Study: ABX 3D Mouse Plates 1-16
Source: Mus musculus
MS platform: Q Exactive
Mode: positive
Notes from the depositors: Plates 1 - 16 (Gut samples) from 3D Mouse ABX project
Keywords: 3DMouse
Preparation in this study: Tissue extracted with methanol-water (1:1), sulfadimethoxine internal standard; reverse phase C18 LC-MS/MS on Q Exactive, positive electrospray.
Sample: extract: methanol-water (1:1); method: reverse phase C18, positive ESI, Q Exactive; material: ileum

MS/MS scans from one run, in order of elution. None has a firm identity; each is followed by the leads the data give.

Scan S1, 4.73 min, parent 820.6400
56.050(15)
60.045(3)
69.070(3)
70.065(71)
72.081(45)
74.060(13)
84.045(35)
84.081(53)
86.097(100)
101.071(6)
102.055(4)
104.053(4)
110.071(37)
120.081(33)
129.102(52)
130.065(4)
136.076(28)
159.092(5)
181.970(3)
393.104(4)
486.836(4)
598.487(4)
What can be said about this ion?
Low-mass fragments fit 129.102 C6H13N2O+, 86.097 C5H12N+, 84.081 C5H10N+, 72.081 C4H10N+, 70.065 C4H8N+. Possible markers: 86.097 (leucine or isoleucine immonium), 84.081 (lysine or pipecolate immonium), 70.065 (proline immonium).

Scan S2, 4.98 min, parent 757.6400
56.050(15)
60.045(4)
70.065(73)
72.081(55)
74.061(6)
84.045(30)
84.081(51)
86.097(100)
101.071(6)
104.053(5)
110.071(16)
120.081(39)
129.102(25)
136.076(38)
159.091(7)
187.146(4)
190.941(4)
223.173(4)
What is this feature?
Low-mass fragments fit 120.081 C8H10N+, 86.097 C5H12N+, 84.081 C5H10N+, 72.081 C4H10N+, 70.065 C4H8N+. Possible markers: 120.081 (phenylalanine immonium), 86.097 (leucine or isoleucine immonium), 84.081 (lysine or pipecolate immonium). Formula candidates: C42H85N4O7+ (90% of fragment height).

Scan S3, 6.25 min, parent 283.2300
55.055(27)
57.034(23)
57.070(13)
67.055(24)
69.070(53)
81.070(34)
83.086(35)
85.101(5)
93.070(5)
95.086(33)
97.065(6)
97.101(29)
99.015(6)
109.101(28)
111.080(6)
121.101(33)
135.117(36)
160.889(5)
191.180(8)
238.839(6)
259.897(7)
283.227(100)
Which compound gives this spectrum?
Low-mass fragments fit 83.086 C6H11+, 81.070 C6H9+, 69.070 C5H9+, 67.055 C5H7+, 55.055 C4H7+.

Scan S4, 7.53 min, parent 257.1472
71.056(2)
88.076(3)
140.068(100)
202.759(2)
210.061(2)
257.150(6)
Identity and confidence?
Best ion formula, uncertain: C10H22N2NaO4+. (p = 0.66)

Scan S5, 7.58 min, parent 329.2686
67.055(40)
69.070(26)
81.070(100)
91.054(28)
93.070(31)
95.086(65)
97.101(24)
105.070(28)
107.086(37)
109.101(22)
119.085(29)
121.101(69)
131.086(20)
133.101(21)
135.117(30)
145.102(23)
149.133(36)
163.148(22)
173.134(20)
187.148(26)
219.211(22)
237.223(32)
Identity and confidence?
Assigned ions: 121.101 C9H13+, 81.070 C6H9+. C19H37O4+; most likely C19H36O4 as [M+H]+. No structure assigned. (p = 0.82)
